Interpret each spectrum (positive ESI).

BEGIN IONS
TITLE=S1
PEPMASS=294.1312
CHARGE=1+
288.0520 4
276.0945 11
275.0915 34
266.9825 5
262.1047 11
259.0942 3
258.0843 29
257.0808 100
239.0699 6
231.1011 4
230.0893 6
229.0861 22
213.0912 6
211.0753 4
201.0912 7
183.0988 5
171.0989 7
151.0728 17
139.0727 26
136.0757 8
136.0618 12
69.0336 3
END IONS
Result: Precursor loses CH4O to 262.1047. Small ions: 136.0757 C8H10NO+, 136.0618 C5H6N5+. RT = 1.3 min

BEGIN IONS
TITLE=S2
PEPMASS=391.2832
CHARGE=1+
374.1971 6
373.2008 9
355.1901 6
345.2060 12
341.1748 6
329.2122 4 C21H29O3+ (loss of C3H10O)
327.1955 10
323.1644 6
295.1694 6
293.0837 6
283.1511 6
267.1745 4
207.0992 15
189.1641 5 C14H21+
177.0885 19
167.0340 13 C8H7O4+
150.0267 5
149.0235 100 C8H5O3+
123.0442 6 C7H7O2+
86.0601 4
71.0857 15 C5H11+
57.0702 11 C4H9+
END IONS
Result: Tentative composition C24H39O4+. Class: Benzene and substituted derivatives. (p = 0.68). RT = 4.5 min

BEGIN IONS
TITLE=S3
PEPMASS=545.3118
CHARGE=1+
545.3127 100 C31H45O8+ precursor
501.3214 22 C30H45O6+ (loss of CO2)
441.2999 20 C28H41O4+
423.2912 23
353.2122 13 C23H29O3+
313.2159 16 C21H29O2+
309.6627 14
295.2049 11 C21H27O+
267.1744 23 C19H23O+
265.1586 11 C19H21O+
201.1277 16 C14H17O+
173.1325 26 C13H17+
173.0962 12 C12H13O+
133.1013 29 C10H13+
131.0856 18 C10H11+
129.0908 15 C7H13O2+
111.0805 29 C7H11O+
99.0805 10 C6H11O+
95.0855 11 C7H11+
83.0856 14 C6H11+
81.0699 12 C6H9+
71.0493 70 C4H7O+
END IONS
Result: Tentative composition C31H45O8+. (p = 0.68). RT = 5.2 min

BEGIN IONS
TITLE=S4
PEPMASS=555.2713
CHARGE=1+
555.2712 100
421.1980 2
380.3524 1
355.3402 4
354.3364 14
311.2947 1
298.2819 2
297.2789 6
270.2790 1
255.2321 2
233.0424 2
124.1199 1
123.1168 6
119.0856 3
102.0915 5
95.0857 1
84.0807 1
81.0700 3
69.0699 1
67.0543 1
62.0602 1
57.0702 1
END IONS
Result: Small ions: 123.1168 C9H15+, 119.0856 C9H11+, 102.0915 C5H12NO+, 95.0857 C7H11+, 84.0807 C5H10N+, 81.0700 C6H9+, 69.0699 C5H9+, 67.0543 C5H7+, 62.0602 C2H8NO+. RT = 7.7 min

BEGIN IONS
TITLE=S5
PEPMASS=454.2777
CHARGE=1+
354.3359 24
297.2790 16 C19H37O2+
292.1887 9 C15H27NNaO3+
266.1729 70 C13H25NNaO3+
250.1778 27 C13H25NNaO2+
248.1623 9 C13H23NNaO2+
236.1627 12 C12H23NNaO2+
221.1745 10 C11H25O4+
220.1675 15 C12H23NNaO+
206.1516 10 C11H21NNaO+
192.1364 10 C10H19NNaO+
178.1204 15 C9H17NNaO+
164.1043 12 C8H15NNaO+
150.0891 11 C7H13NNaO+
136.0736 11 C6H11NNaO+
108.0420 10 C4H7NNaO+
95.0856 10 C7H11+
94.0264 46 C3H5NNaO+
83.0854 13 C6H11+
81.0700 14 C6H9+
81.0186 100 CH5O4+
69.0700 28 C5H9+
END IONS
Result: Tentative composition C22H41NNaO7+. (p = 0.59). RT = 7.6 min

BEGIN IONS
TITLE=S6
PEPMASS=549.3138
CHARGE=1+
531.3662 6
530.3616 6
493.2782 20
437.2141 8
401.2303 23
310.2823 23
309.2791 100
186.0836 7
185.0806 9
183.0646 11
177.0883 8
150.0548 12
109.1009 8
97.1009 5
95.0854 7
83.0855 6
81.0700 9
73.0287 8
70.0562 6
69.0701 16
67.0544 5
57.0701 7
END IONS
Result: Small ions: 109.1009 C8H13+, 95.0854 C7H11+, 83.0855 C6H11+, 81.0700 C6H9+, 73.0287 C3H5O2+, 69.0701 C5H9+, 67.0544 C5H7+, 57.0701 C4H9+. RT = 8.9 min

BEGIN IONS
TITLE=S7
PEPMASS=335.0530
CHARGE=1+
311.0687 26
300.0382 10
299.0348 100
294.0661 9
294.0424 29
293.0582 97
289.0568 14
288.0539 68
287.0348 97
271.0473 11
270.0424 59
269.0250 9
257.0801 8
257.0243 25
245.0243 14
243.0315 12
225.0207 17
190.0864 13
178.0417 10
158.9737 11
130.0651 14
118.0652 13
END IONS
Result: Small ions: 130.0651 C9H8N+, 118.0652 C8H8N+. RT = 1.7 min

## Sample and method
Species: Alternaria
Acquired on: Q Exactive
Study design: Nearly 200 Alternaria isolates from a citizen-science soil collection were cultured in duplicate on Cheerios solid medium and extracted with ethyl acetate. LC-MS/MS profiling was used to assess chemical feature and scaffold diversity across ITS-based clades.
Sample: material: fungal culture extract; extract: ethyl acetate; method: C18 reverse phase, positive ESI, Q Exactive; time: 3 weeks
Study: Chemical and Genetic Fungal Diversity
